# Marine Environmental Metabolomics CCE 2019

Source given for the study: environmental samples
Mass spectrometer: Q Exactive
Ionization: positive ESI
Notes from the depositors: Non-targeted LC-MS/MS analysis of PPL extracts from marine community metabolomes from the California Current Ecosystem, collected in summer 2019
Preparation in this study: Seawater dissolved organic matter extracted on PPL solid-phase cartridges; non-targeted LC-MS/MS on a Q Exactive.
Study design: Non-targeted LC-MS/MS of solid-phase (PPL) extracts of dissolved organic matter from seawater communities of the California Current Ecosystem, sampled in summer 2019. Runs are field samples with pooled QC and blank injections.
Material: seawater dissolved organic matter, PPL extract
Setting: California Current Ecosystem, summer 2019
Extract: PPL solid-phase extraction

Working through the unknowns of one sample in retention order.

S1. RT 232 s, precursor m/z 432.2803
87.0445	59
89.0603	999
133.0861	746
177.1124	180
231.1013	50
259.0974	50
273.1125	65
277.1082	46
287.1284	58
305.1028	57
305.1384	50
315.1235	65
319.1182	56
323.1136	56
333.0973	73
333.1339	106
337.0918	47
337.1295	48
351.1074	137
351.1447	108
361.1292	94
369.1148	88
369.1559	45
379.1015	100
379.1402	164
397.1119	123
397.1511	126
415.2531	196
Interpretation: Tentative composition C18H42NO10+.
Fragment ions: 87.0445 C4H7O2+ | 89.0603 C4H9O2+ | 177.1124 C8H17O4+ | 231.1013 C14H15O3+

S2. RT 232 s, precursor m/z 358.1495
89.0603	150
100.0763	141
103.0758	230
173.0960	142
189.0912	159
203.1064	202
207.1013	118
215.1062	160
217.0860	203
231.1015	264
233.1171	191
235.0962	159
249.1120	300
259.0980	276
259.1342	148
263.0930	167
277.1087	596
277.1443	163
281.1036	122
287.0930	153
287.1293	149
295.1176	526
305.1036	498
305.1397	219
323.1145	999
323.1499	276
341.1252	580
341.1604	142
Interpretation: Likely formula C16H20O8 ([M+NH4]+, ion C16H24NO8+).
Fragment ions: 89.0603 C4H9O2+ | 103.0758 C5H11O2+ | 173.0960 C12H13O+ | 189.0912 C12H13O2+ | 203.1064 C13H15O2+ | 207.1013 C12H15O3+ | 215.1062 C14H15O2+ | 217.0860 C13H13O3+ | 231.1015 C14H15O3+ | 233.1171 C14H17O3+ | 235.0962 C13H15O4+ | 249.1120 C14H17O4+ | 259.0980 C15H15O4+ | 263.0930 C14H15O5+ | 277.1087 C15H17O5+ | 281.1036 C14H17O6+ | 287.0930 C16H15O5+ | 295.1176 C15H19O6+ | 305.1036 C16H17O6+

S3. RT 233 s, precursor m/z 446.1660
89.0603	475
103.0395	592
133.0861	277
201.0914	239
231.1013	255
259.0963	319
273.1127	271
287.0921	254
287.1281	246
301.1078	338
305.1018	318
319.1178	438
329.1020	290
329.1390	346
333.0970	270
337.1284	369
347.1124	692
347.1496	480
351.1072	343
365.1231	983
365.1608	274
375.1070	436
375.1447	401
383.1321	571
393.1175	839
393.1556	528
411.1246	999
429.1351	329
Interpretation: Likely formula C19H24O11 ([M+NH4]+, ion C19H28NO11+).
Fragment ions: 89.0603 C4H9O2+ | 103.0395 C4H7O3+ | 201.0914 C13H13O2+ | 231.1013 C14H15O3+ | 273.1127 C16H17O4+ | 287.0921 C16H15O5+ | 287.1281 C17H19O4+ | 301.1078 C17H17O5+ | 305.1018 C16H17O6+ | 319.1178 C17H19O6+ | 329.1020 C18H17O6+ | 333.0970 C17H17O7+ | 337.1284 C17H21O7+ | 347.1124 C18H19O7+ | 351.1072 C17H19O8+ | 365.1231 C18H21O8+

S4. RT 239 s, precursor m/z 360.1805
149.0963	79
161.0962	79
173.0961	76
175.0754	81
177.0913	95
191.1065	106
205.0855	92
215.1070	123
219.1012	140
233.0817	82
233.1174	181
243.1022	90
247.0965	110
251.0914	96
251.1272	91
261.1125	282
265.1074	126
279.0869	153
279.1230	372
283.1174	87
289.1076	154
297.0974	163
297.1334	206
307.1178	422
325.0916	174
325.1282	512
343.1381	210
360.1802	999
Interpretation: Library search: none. No confident formula. Low-mass fragments fit 149.0963 C10H13O+.

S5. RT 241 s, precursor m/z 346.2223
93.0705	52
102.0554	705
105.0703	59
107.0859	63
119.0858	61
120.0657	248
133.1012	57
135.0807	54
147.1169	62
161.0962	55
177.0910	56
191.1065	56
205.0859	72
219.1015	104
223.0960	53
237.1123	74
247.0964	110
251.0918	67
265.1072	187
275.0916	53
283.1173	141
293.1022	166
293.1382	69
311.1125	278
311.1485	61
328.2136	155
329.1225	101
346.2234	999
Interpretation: Likely formula C17H31NO6 ([M+H]+, ion C17H32NO6+).

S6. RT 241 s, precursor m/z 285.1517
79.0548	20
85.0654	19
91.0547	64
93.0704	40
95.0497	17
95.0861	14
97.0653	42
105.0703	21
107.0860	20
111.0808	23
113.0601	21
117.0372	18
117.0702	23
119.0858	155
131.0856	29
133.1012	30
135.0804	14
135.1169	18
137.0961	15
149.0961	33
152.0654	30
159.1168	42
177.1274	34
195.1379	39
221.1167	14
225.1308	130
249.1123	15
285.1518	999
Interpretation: Tentative composition C15H25O3S+.
Fragment ions: 79.0548 C6H7+ | 85.0654 C5H9O+ | 91.0547 C7H7+ | 93.0704 C7H9+ | 95.0497 C6H7O+ | 95.0861 C7H11+ | 97.0653 C6H9O+ | 105.0703 C8H9+ | 107.0860 C8H11+ | 111.0808 C7H11O+ | 113.0601 C6H9O2+ | 117.0372 C5H9OS+ | 117.0702 C9H9+ | 119.0858 C9H11+ | 131.0856 C10H11+ | 135.0804 C9H11O+ | 135.1169 C10H15+ | 137.0961 C9H13O+ | 149.0961 C10H13O+ | 152.0654 C9H12S+• | 159.1168 C12H15+ | 177.1274 C12H17O+ | 195.1379 C12H19O2+ | 225.1308 C13H21OS+ | 285.1518 C15H25O3S+ precursor

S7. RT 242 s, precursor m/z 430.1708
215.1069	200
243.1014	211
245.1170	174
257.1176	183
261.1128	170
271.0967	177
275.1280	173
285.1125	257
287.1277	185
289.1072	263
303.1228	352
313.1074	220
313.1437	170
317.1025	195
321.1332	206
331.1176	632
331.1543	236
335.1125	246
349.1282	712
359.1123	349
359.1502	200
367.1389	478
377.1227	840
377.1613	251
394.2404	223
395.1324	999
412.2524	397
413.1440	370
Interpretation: Likely formula C19H24O10 ([M+NH4]+, ion C19H28NO10+).
Fragment ions: 215.1069 C14H15O2+ | 245.1170 C15H17O3+ | 257.1176 C16H17O3+ | 261.1128 C15H17O4+ | 271.0967 C16H15O4+ | 275.1280 C16H19O4+ | 285.1125 C17H17O4+ | 287.1277 C17H19O4+ | 289.1072 C16H17O5+ | 303.1228 C17H19O5+ | 313.1074 C18H17O5+ | 317.1025 C17H17O6+ | 321.1332 C17H21O6+ | 331.1176 C18H19O6+ | 335.1125 C17H19O7+ | 349.1282 C18H21O7+ | 359.1123 C19H19O7+ | 367.1389 C18H23O8+ | 413.1440 C19H25O10+

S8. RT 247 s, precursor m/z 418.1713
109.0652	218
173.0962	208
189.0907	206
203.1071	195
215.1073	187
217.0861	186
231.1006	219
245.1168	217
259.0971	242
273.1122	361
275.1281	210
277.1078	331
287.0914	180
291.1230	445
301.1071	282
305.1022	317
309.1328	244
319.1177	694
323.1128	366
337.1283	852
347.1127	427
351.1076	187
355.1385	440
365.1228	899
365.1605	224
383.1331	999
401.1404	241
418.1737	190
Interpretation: Likely formula C18H24O10 ([M+NH4]+, ion C18H28NO10+).
Fragment ions: 109.0652 C7H9O+ | 173.0962 C12H13O+ | 189.0907 C12H13O2+ | 203.1071 C13H15O2+ | 215.1073 C14H15O2+ | 217.0861 C13H13O3+ | 259.0971 C15H15O4+ | 273.1122 C16H17O4+ | 275.1281 C16H19O4+ | 277.1078 C15H17O5+ | 287.0914 C16H15O5+ | 291.1230 C16H19O5+ | 301.1071 C17H17O5+ | 305.1022 C16H17O6+ | 319.1177 C17H19O6+ | 323.1128 C16H19O7+ | 337.1283 C17H21O7+ | 347.1127 C18H19O7+ | 351.1076 C17H19O8+ | 355.1385 C17H23O8+ | 365.1228 C18H21O8+ | 418.1737 C18H28NO10+ precursor

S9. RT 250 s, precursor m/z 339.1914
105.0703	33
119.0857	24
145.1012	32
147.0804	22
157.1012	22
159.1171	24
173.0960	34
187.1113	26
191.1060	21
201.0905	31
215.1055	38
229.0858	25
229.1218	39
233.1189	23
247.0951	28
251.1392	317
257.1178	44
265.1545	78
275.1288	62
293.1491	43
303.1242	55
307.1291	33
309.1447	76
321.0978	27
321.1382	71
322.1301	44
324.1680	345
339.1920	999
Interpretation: Tentative composition C17H27N2O5+. This scan alone may not settle the call.
Fragment ions: 105.0703 C8H9+ | 119.0857 C9H11+ | 147.0804 C10H11O+ | 157.1012 C12H13+ | 159.1171 C12H15+ | 173.0960 C12H13O+ | 187.1113 C13H15O+ | 229.0858 C14H13O3+ | 251.1392 C13H19N2O3+ | 257.1178 C16H17O3+ | 265.1545 C14H21N2O3+ | 275.1288 C16H19O4+ | 309.1447 C15H21N2O5+ | 324.1680 C16H24N2O5+• | 339.1920 C17H27N2O5+ precursor

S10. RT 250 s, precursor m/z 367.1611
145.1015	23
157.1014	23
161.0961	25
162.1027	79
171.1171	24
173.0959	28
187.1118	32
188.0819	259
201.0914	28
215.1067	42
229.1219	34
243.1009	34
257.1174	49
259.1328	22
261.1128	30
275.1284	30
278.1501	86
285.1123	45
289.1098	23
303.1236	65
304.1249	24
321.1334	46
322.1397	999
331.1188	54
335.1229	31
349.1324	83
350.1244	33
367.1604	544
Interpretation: Tentative composition C16H23N4O6+. This scan alone may not settle the call.
Fragment ions: 162.1027 C9H12N3+ | 188.0819 C10H10N3O+ | 215.1067 C14H15O2+ | 278.1501 C14H20N3O3+ | 322.1397 C15H20N3O5+ | 367.1604 C16H23N4O6+ precursor

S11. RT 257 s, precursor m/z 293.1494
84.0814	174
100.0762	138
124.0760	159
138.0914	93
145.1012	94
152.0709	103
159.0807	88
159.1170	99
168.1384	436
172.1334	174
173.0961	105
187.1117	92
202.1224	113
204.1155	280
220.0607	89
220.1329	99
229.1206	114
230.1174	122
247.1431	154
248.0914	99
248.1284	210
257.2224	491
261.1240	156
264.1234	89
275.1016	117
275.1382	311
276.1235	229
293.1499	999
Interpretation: Likely formula C15H20N2O4 ([M+H]+, ion C15H21N2O4+). This scan alone may not settle the call.
Fragment ions: 84.0814 C5H10N+ | 100.0762 C5H10NO+ | 124.0760 C7H10NO+ | 138.0914 C8H12NO+ | 152.0709 C8H10NO2+ | 159.0807 C11H11O+ | 159.1170 C12H15+ | 168.1384 C10H18NO+ | 172.1334 C9H18NO2+ | 173.0961 C12H13O+ | 187.1117 C13H15O+ | 202.1224 C13H16NO+ | 204.1155 C13H16O2+• | 220.0607 C11H10NO4+ | 220.1329 C13H18NO2+ | 230.1174 C14H16NO2+ | 248.0914 C13H14NO4+ | 248.1284 C14H18NO3+ | 261.1240 C14H17N2O3+ | 264.1234 C14H18NO4+ | 276.1235 C15H18NO4+ | 293.1499 C15H21N2O4+ precursor

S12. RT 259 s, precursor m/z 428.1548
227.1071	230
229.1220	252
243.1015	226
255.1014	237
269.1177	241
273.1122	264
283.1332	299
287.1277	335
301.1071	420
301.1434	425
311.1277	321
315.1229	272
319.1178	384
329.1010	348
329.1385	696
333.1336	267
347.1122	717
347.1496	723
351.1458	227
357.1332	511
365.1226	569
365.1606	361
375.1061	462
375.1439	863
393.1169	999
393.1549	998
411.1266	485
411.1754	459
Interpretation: Likely formula C19H22O10 ([M+NH4]+, ion C19H26NO10+).

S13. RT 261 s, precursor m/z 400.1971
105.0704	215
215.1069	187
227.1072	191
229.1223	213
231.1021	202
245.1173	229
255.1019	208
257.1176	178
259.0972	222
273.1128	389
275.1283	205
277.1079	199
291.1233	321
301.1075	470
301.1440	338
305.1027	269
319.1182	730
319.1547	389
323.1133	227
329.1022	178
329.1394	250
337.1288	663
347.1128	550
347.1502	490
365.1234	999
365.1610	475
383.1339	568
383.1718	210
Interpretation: Likely formula C19H26O8 ([M+NH4]+, ion C19H30NO8+).
Fragment ions: 105.0704 C8H9+ | 215.1069 C14H15O2+ | 255.1019 C16H15O3+ | 257.1176 C16H17O3+ | 273.1128 C16H17O4+ | 275.1283 C16H19O4+ | 291.1233 C16H19O5+ | 301.1075 C17H17O5+ | 301.1440 C18H21O4+ | 305.1027 C16H17O6+ | 319.1182 C17H19O6+ | 319.1547 C18H23O5+ | 323.1133 C16H19O7+ | 329.1394 C19H21O5+ | 337.1288 C17H21O7+ | 347.1502 C19H23O6+ | 365.1610 C19H25O7+ | 383.1718 C19H27O8+

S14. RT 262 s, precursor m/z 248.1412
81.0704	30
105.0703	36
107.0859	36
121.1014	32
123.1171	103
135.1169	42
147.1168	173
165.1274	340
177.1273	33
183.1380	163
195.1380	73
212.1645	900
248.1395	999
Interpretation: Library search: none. Candidate ion formulas, none certain: C12H23ClNO2+ (79% of fragment height). Mass differences fit HCl to 212.1645. Low-mass fragments fit 165.1274 C11H17O+, 147.1168 C11H15+, 123.1171 C9H15+.

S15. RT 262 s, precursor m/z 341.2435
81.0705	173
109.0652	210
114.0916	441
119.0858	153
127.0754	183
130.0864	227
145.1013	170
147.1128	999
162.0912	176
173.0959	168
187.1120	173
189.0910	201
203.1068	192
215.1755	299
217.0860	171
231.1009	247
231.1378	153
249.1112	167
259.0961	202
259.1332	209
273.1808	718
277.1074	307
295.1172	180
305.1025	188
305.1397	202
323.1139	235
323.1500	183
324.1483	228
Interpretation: Tentative composition C18H33N2O4+.
Fragment ions: 81.0705 C6H9+ | 109.0652 C7H9O+ | 114.0916 C6H12NO+ | 119.0858 C9H11+ | 127.0754 C7H11O2+ | 130.0864 C6H12NO2+ | 147.1128 C6H15N2O2+ | 162.0912 C10H12NO+ | 173.0959 C12H13O+ | 187.1120 C13H15O+ | 215.1755 C11H23N2O2+ | 231.1378 C15H19O2+ | 273.1808 C13H25N2O4+
